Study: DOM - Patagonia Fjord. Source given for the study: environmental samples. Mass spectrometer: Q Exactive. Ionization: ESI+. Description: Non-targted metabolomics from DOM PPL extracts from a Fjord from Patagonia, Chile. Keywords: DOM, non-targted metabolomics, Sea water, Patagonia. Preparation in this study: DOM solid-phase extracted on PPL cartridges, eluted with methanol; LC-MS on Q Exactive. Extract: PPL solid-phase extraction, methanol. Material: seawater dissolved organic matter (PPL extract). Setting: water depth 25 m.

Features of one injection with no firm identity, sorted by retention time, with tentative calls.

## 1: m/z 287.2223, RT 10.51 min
227.144 : 0.216, 175.097 : 1.000 = C8H15O4+, 159.117 : 0.232, 157.102 : 0.233 = C12H13+, 157.086 : 0.322 = C8H13O3+, 145.102 : 0.248 = C11H13+, 133.101 : 0.362, 131.086 : 0.226 = C10H11+, 111.081 : 0.328 = C7H11O+, 105.070 : 0.231 = C8H9+, 99.044 : 0.259 = C5H7O2+, 95.086 : 0.228 = C7H11+, 83.086 : 0.537 = C6H11+, 81.070 : 0.216 = C6H9+
ID: Tentative composition C16H31O4+.

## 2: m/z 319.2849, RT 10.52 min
301.216 : 0.094, 151.097 : 0.320 = C6H15O4+, 135.081 : 0.116, 133.101 : 0.097, 133.086 : 0.189, 123.081 : 0.152, 119.085 : 0.091 = C9H11+, 109.065 : 0.198 = C7H9O+, 95.086 : 0.111 = C7H11+, 95.049 : 0.099 = C6H7O+, 93.070 : 0.097 = C7H9+, 89.060 : 1.000, 85.101 : 0.178 = C6H13+, 85.065 : 0.086 = C5H9O+
ID: Tentative composition C18H39O4+. Class: Organooxygen compounds.
Ranked candidates for C18H38O4 [M+H]+: Triethylene Glycol Monododecyl Ether, CCCCCCCCCCCCOCCOCCOCCO (10%); other (90%)

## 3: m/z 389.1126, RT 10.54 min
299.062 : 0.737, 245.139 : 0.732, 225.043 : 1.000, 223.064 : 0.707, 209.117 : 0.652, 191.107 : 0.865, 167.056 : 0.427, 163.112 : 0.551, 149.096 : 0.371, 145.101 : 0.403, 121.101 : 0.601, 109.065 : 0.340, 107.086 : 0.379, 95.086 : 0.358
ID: Fragments with one fitting formula: 163.112 C11H15O+, 145.101 C11H13+, 109.065 C7H9O+, 107.086 C8H11+, 95.086 C7H11+.

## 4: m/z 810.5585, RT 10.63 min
291.232 : 0.259 = C19H31O2+, 177.112 : 0.209 = C8H17O4+, 149.096 : 0.277, 147.080 : 0.228 = C10H11O+, 135.080 : 0.229, 133.086 : 0.640, 131.071 : 0.194 = C6H11O3+, 121.065 : 0.218 = C8H9O+, 109.065 : 0.288 = C7H9O+, 107.086 : 0.192 = C8H11+, 99.044 : 0.185 = C5H7O2+, 95.086 : 0.198 = C7H11+, 89.060 : 1.000 = C4H9O2+, 87.044 : 0.288 = C4H7O2+
ID: Likely formula C41H76O14 ([M+NH4]+, ion C41H80NO14+).
Ranked candidates for C41H76O14 [M+NH4]+: CCCCCCCCCc1ccc(OCCOCCOCCOCCOCCOCCOCCOCCOCCOCCOCCOCCOCCO)cc1 (38%); other (62%)

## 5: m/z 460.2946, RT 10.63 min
363.311 : 1.000 = C20H43O5+ loss of H3NO3S, 257.248 : 0.052 = C16H33O2+, 195.123 : 0.404 = C8H19O5+, 177.112 : 0.109 = C8H17O4+, 151.097 : 0.053 = C6H15O4+, 133.086 : 0.385, 107.070 : 0.058 = C4H11O3+, 97.101 : 0.025, 89.060 : 0.825 = C4H9O2+, 85.101 : 0.125 = C6H13+
ID: Likely CCCCCCCCCCCCOCCOCCOCCOCCOS(=O)(=O)O or a close isomer (C20H42O8S, [M+NH4]+). Class: Organic sulfuric acids and derivatives.
Ranked candidates for C20H42O8S [M+NH4]+: CCCCCCCCCCCCOCCOCCOCCOCCOS(=O)(=O)O (75%); other (25%)

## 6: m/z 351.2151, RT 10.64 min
351.215 : 1.000 = C18H32NaO5+ precursor, 233.154 : 0.073 = C15H21O2+, 228.204 : 0.545, 227.200 : 0.142 = C14H27O2+, 149.024 : 0.077, 125.096 : 0.064 = C8H13O+, 123.080 : 0.086, 121.101 : 0.080, 119.086 : 0.065 = C9H11+, 111.080 : 0.071 = C7H11O+, 109.065 : 0.087 = C7H9O+, 107.086 : 0.082 = C8H11+, 99.044 : 0.074 = C5H7O2+, 95.086 : 0.080 = C7H11+
ID: Likely formula C18H32O5 ([M+Na]+, ion C18H32NaO5+). This ion alone may not settle the call.

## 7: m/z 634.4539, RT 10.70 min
429.249 : 0.233, 415.233 : 0.403, 291.232 : 0.421 = C19H31O2+, 247.206 : 0.197 = C17H27O+, 177.112 : 0.210 = C8H17O4+, 165.091 : 0.240 = C10H13O2+, 149.096 : 0.286, 135.080 : 0.298, 133.086 : 0.787, 125.096 : 0.349 = C8H13O+, 121.065 : 0.313 = C8H9O+, 111.081 : 0.323 = C7H11O+, 109.065 : 0.186 = C7H9O+, 89.060 : 1.000 = C4H9O2+
ID: Likely Nonoxynol-9, CCCCCCCCCc1ccc(OCCOCCOCCOCCOCCOCCOCCOCCOCCO)cc1 or a close isomer (C33H60O10, [M+NH4]+).

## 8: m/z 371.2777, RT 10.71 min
371.276 : 1.000 = C19H40NaO5+ precursor, 241.143 : 0.363, 228.132 : 0.231, 227.127 : 0.246, 189.091 : 0.673, 165.091 : 0.288, 161.096 : 0.327, 121.065 : 0.436 = C8H9O+, 109.065 : 0.243 = C7H9O+, 107.085 : 0.271 = C8H11+, 95.086 : 0.323 = C7H11+, 93.070 : 0.263 = C7H9+, 85.065 : 0.219 = C5H9O+, 81.070 : 0.269 = C6H9+
ID: Likely formula C19H40O5 ([M+Na]+, ion C19H40NaO5+). Class: Organooxygen compounds. This ion alone may not settle the call.

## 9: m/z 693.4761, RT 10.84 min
693.474 : 1.000 = C34H70NaO12+ precursor, 657.391 : 0.128, 167.107 : 0.102 = C10H15O2+, 149.096 : 0.109, 133.101 : 0.091, 125.096 : 0.093 = C8H13O+, 123.081 : 0.124, 111.080 : 0.109 = C7H11O+, 109.065 : 0.132 = C7H9O+, 107.085 : 0.107 = C8H11+, 99.044 : 0.079 = C5H7O2+, 95.049 : 0.126 = C6H7O+, 93.070 : 0.095 = C7H9+, 89.060 : 0.085 = C4H9O2+
ID: Likely formula C34H70O12 ([M+Na]+, ion C34H70NaO12+). Class: Organooxygen compounds. This ion alone may not settle the call.

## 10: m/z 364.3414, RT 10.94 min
196.126 : 0.086, 195.123 : 0.129, 178.116 : 0.026, 177.113 : 0.041, 151.097 : 0.070 = C6H15O4+, 134.089 : 0.131, 133.086 : 0.307, 107.070 : 0.061 = C4H11O3+, 90.063 : 0.243, 89.060 : 1.000, 86.105 : 0.054, 85.101 : 0.160 = C6H13+
ID: [M+NH4]+ of C20H42O4; a weak lead is 2-[2-(2-tetradecoxyethoxy)ethoxy]ethanol, CCCCCCCCCCCCCCOCCOCCOCCO or something close to it. Class: Organooxygen compounds.
Ranked candidates for C20H42O4 [M+NH4]+: 2-[2-(2-tetradecoxyethoxy)ethoxy]ethanol, CCCCCCCCCCCCCCOCCOCCOCCO (51%); other (49%)

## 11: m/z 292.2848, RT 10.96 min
275.258 : 0.184 = C16H35O3+ loss of NH3, 251.047 : 0.036, 107.070 : 1.000 = C4H11O3+, 99.117 : 0.024, 89.060 : 0.732, 85.101 : 0.196 = C6H13+
ID: Likely formula C16H34O3 ([M+NH4]+, ion C16H38NO3+). Class: Organooxygen compounds.
Ranked candidates for C16H34O3 [M+NH4]+: 2-(2-dodecoxyethoxy)ethanol, CCCCCCCCCCCCOCCOCCO (53%); 2-[2-(10-methylundecoxy)ethoxy]ethanol, CC(C)CCCCCCCCCOCCOCCO (4%); 2-[2-(9-methylundecoxy)ethoxy]ethanol, CCC(C)CCCCCCCCOCCOCCO (3%); other (40%)

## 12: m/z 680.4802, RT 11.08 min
663.455 : 0.219 = C42H64O4P+ loss of NH3, 607.391 : 0.365 = C38H56O4P+ loss of C4H11N, 551.328 : 0.427 = C34H48O4P+, 495.266 : 1.000 = C30H40O4P+, 439.204 : 0.475 = C26H32O4P+, 383.141 : 0.207 = C22H24O4P+, 327.077 : 0.092, 167.107 : 0.041, 151.112 : 0.042 = C10H15O+, 125.096 : 0.048 = C8H13O+, 123.081 : 0.045, 111.080 : 0.043 = C7H11O+, 109.065 : 0.049 = C7H9O+, 85.065 : 0.049 = C5H9O+
ID: [M+NH4]+ of C42H63O4P; best candidate, uncertain: Tris(2,4-di-tert-butylphenyl)phosphate, CC(C)(C)c1ccc(OP(=O)(Oc2ccc(C(C)(C)C)cc2C(C)(C)C)Oc2ccc(C(C)(C)C)cc2C(C)(C)C)c(C(C)(C)C)c1. Class: Organic phosphoric acids and derivatives.
Ranked candidates for C42H63O4P [M+NH4]+: Tris(2,4-di-tert-butylphenyl)phosphate, CC(C)(C)c1ccc(OP(=O)(Oc2ccc(C(C)(C)C)cc2C(C)(C)C)Oc2ccc(C(C)(C)C)cc2C(C)(C)C)c(C(C)(C)C)c1 (54%); other (46%)

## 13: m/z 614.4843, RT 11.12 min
177.113 : 0.168 = C8H17O4+, 149.096 : 0.069, 135.080 : 0.068, 133.102 : 0.077, 133.086 : 0.509, 125.096 : 0.083 = C8H13O+, 123.081 : 0.088, 117.091 : 0.075 = C6H13O2+, 111.081 : 0.110 = C7H11O+, 109.065 : 0.070 = C7H9O+, 95.085 : 0.077 = C7H11+, 93.070 : 0.085 = C7H9+, 89.060 : 1.000 = C4H9O2+, 85.101 : 0.110 = C6H13+
ID: Tentative composition C31H68NO10+. Class: Organooxygen compounds.
Ranked candidates for C31H64O10 [M+NH4]+: CCCCCCCCCCCCCOCCOCCOCCOCCOCCOCCOCCOCCOCCO (18%); other (82%)

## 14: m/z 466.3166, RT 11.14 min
421.353 : 0.626, 271.262 : 0.076, 239.149 : 0.259 = C10H23O6+, 195.123 : 0.048 = C8H19O5+, 187.111 : 0.061 = C13H15O+, 177.112 : 0.168, 133.086 : 0.621, 131.034 : 0.590 = C5H7O4+, 117.055 : 0.112 = C5H9O3+, 111.117 : 0.055 = C8H15+, 97.101 : 0.056 = C7H13+, 89.060 : 1.000, 87.044 : 0.080 = C4H7O2+, 85.101 : 0.206 = C6H13+
ID: Tentative composition C26H44NO6+.

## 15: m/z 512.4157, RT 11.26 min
512.416 : 0.208 = C26H58NO8+ precursor, 448.361 : 0.149, 257.246 : 0.200, 213.220 : 0.086, 177.112 : 0.126 = C8H17O4+, 147.102 : 0.213 = C7H15O3+, 133.086 : 0.280, 117.091 : 0.190 = C6H13O2+, 111.117 : 0.100 = C8H15+, 103.075 : 0.430 = C5H11O2+, 97.101 : 0.135 = C7H13+, 89.060 : 1.000 = C4H9O2+, 87.044 : 0.377 = C4H7O2+, 85.101 : 0.514 = C6H13+
ID: Tentative composition C26H58NO8+. This ion alone may not settle the call.

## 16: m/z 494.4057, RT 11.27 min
363.311 : 0.223 = C20H43O5+, 283.262 : 0.047, 227.201 : 0.107 = C14H27O2+, 195.122 : 0.085 = C8H19O5+, 177.112 : 0.053, 133.086 : 0.100, 115.075 : 1.000 = C6H11O2+, 113.060 : 0.047 = C6H9O2+, 109.065 : 0.060 = C7H9O+, 97.065 : 0.048 = C6H9O+, 89.060 : 0.291, 87.044 : 0.098 = C4H7O2+, 85.101 : 0.080 = C6H13+, 83.049 : 0.123 = C5H7O+
ID: Likely formula C26H52O7 ([M+NH4]+, ion C26H56NO7+).

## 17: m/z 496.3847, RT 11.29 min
363.311 : 0.040, 283.175 : 0.464 = C12H27O7+, 257.248 : 0.042 = C16H33O2+, 239.149 : 0.030, 195.123 : 0.061 = C8H19O5+, 177.112 : 0.188 = C8H17O4+, 133.086 : 0.585, 129.055 : 0.050 = C6H9O3+, 117.055 : 0.065 = C5H9O3+, 107.070 : 0.022, 102.055 : 0.028, 89.060 : 1.000 = C4H9O2+, 87.044 : 0.023, 85.101 : 0.077 = C6H13+
ID: Likely formula C25H50O8 ([M+NH4]+, ion C25H54NO8+). Class: Carboxylic acids and derivatives.
Ranked candidates for C25H50O8 [M+NH4]+: CCCCCCCCCCCCOCCOCCOCCOCCOCCOCCOC=O (in silico) (16%); other (84%)

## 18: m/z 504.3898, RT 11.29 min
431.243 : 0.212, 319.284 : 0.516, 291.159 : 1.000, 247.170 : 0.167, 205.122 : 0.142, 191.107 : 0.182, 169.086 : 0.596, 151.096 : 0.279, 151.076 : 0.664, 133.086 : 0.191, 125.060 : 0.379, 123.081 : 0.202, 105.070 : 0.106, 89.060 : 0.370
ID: Formula candidates: C27H54NO7+ (76% of fragment height). Fragments with one fitting formula: 169.086 C9H13O3+, 151.076 C9H11O2+, 125.060 C7H9O2+, 105.070 C8H9+, 89.060 C4H9O2+. Commonly read as 89.060 (polyethylene glycol unit), though other structures fit.

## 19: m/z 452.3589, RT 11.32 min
319.285 : 0.111 = C18H39O4+, 301.274 : 0.141 = C18H37O3+, 257.248 : 0.132 = C16H33O2+, 239.149 : 0.542 = C10H23O6+, 177.112 : 0.092 = C8H17O4+, 151.097 : 0.137 = C6H15O4+, 133.086 : 0.583, 117.091 : 0.199 = C6H13O2+, 117.055 : 0.280 = C5H9O3+, 102.055 : 0.169, 99.117 : 0.099 = C7H15+, 97.101 : 0.098 = C7H13+, 89.060 : 1.000 = C4H9O2+, 85.101 : 0.642 = C6H13+
ID: Likely formula C23H46O7 ([M+NH4]+, ion C23H50NO7+). Class: Carboxylic acids and derivatives.

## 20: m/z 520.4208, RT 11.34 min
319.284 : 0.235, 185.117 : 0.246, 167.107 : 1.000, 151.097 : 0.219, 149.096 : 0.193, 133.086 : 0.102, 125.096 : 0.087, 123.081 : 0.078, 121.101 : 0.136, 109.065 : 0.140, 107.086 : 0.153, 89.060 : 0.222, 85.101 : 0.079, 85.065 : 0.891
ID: Formula candidates: C28H58NO7+ (97% of fragment height). If right, neutral C28H54O7, [M+NH4]+. Under C28H58NO7+: assigned ions: 319.284 C18H39O4+, 185.117 C10H17O3+, 167.107 C10H15O2+, 151.097 C6H15O4+, 125.096 C8H13O+, 109.065 C7H9O+, 107.086 C8H11+, 85.101 C6H13+, 85.065 C5H9O+.

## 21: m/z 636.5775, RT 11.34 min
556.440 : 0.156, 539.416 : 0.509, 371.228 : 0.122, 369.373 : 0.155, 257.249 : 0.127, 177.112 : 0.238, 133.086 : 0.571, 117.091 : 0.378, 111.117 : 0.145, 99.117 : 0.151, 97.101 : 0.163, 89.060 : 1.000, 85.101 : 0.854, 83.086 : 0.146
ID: Fragments with one fitting formula: 117.091 C6H13O2+, 111.117 C8H15+, 99.117 C7H15+, 97.101 C7H13+, 89.060 C4H9O2+, 85.101 C6H13+, 83.086 C6H11+. Commonly read as 89.060 (polyethylene glycol unit), though other structures fit.

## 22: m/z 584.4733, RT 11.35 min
567.446 : 0.122 = C30H63O9+ loss of NH3, 371.227 : 0.065 = C16H35O9+, 329.303 : 0.045, 285.279 : 0.080 = C18H37O2+, 241.253 : 0.033, 221.139 : 0.039, 177.112 : 0.209 = C8H17O4+, 133.086 : 0.608, 117.091 : 0.055 = C6H13O2+, 97.101 : 0.057 = C7H13+, 89.060 : 1.000 = C4H9O2+, 87.044 : 0.058 = C4H7O2+, 85.101 : 0.162 = C6H13+, 83.086 : 0.050 = C6H11+
ID: [M+NH4]+ of C30H62O9; a weak lead is CCCCCCCCCCCCCCOCCOCCOCCOCCOCCOCCOCCOCCO or something close to it. Class: Organooxygen compounds.
Ranked candidates for C30H62O9 [M+NH4]+: CCCCCCCCCCCCCCOCCOCCOCCOCCOCCOCCOCCOCCO (65%); other (35%)

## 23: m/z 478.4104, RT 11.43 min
478.411 : 0.036 = C26H56NO6+ precursor, 363.311 : 1.000 = C20H43O5+, 257.247 : 0.090 = C16H33O2+, 195.123 : 0.395 = C8H19O5+, 177.112 : 0.110, 151.097 : 0.057 = C6H15O4+, 133.086 : 0.377, 115.076 : 0.040, 107.071 : 0.054 = C4H11O3+, 99.081 : 0.034, 97.101 : 0.033, 89.060 : 0.913, 87.044 : 0.230 = C4H7O2+, 85.101 : 0.143 = C6H13+
ID: Likely formula C26H52O6 ([M+NH4]+, ion C26H56NO6+).

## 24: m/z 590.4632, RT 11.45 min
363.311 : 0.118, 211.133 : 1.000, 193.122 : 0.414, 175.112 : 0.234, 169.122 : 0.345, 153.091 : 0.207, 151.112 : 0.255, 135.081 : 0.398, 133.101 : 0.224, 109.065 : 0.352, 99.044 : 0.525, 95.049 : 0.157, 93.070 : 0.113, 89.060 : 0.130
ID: Formula candidates: C32H64NO8+ (98% of fragment height). If right, neutral C32H60O8, [M+NH4]+. Under C32H64NO8+: main product ions: 363.311 C20H43O5+, 211.133 C12H19O3+, 193.122 C12H17O2+, 175.112 C12H15O+, 169.122 C10H17O2+, 153.091 C9H13O2+, 151.112 C10H15O+, 109.065 C7H9O+, 99.044 C5H7O2+, 95.049 C6H7O+, 93.070 C7H9+.

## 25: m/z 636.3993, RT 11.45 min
556.443 : 0.220, 539.416 : 0.443 = C28H59O9+ loss of H3NO3S, 371.229 : 0.101 = C16H35O9+, 369.373 : 0.105 = C24H49O2+, 311.330 : 0.079 = C21H43O+, 257.247 : 0.132 = C16H33O2+, 177.112 : 0.215 = C8H17O4+, 133.086 : 0.607, 117.091 : 0.286 = C6H13O2+, 111.117 : 0.109 = C8H15+, 99.117 : 0.078 = C7H15+, 97.101 : 0.161 = C7H13+, 89.060 : 1.000 = C4H9O2+, 85.101 : 0.729 = C6H13+
ID: Likely CCCCCCCCCCCCOCCOCCOCCOCCOCCOCCOCCOCCOS(=O)(=O)O or a close isomer (C28H58O12S, [M+NH4]+). Class: Organic sulfuric acids and derivatives.
Ranked candidates for C28H58O12S [M+NH4]+: CCCCCCCCCCCCOCCOCCOCCOCCOCCOCCOCCOCCOS(=O)(=O)O (70%); other (30%)

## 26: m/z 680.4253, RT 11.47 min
600.468 : 0.265, 583.442 : 0.345 = C30H63O10+ loss of H3NO3S, 415.254 : 0.057 = C18H39O10+, 301.274 : 0.077 = C18H37O3+, 257.247 : 0.105 = C16H33O2+, 221.139 : 0.045 = C10H21O5+, 213.222 : 0.033, 177.112 : 0.209 = C8H17O4+, 133.086 : 0.588, 117.091 : 0.103 = C6H13O2+, 97.101 : 0.037, 89.060 : 1.000 = C4H9O2+, 87.044 : 0.068 = C4H7O2+, 85.101 : 0.170 = C6H13+
ID: [M+NH4]+ of C30H62O13S; a weak lead is CCCCCCCCCCCCOCCOCCOCCOCCOCCOCCOCCOCCOCCOS(=O)(=O)O or something close to it. Class: Organic sulfuric acids and derivatives.
Ranked candidates for C30H62O13S [M+NH4]+: CCCCCCCCCCCCOCCOCCOCCOCCOCCOCCOCCOCCOCCOS(=O)(=O)O (33%); other (67%)

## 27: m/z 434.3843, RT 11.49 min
319.285 : 0.926 = C18H39O4+, 301.273 : 0.072 = C18H37O3+, 257.248 : 0.041 = C16H33O2+, 169.196 : 0.026, 151.097 : 0.900 = C6H15O4+, 133.086 : 0.317, 113.133 : 0.024, 111.117 : 0.033, 107.070 : 0.051 = C4H11O3+, 99.080 : 0.049 = C6H11O+, 97.101 : 0.040, 89.060 : 1.000, 87.044 : 0.234 = C4H7O2+, 85.101 : 0.168 = C6H13+
ID: Likely formula C24H48O5 ([M+NH4]+, ion C24H52NO5+).

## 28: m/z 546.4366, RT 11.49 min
211.133 : 1.000 = C12H19O3+, 193.122 : 0.423 = C12H17O2+, 175.112 : 0.258 = C12H15O+, 169.122 : 0.330 = C10H17O2+, 153.091 : 0.195 = C9H13O2+, 151.112 : 0.313 = C10H15O+, 135.080 : 0.466, 133.101 : 0.225, 109.065 : 0.314 = C7H9O+, 99.044 : 0.573 = C5H7O2+, 95.086 : 0.111 = C7H11+, 95.049 : 0.168 = C6H7O+, 93.070 : 0.109 = C7H9+, 89.060 : 0.104
ID: Tentative composition C30H60NO7+. This ion alone may not settle the call.

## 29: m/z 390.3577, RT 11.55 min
275.258 : 0.708 = C16H35O3+, 257.248 : 0.145 = C16H33O2+, 115.075 : 0.028, 107.070 : 1.000 = C4H11O3+, 99.117 : 0.020, 99.080 : 0.101 = C6H11O+, 97.101 : 0.031, 89.060 : 0.794, 87.044 : 0.158 = C4H7O2+, 85.101 : 0.130 = C6H13+
ID: Likely formula C22H44O4 ([M+NH4]+, ion C22H48NO4+).
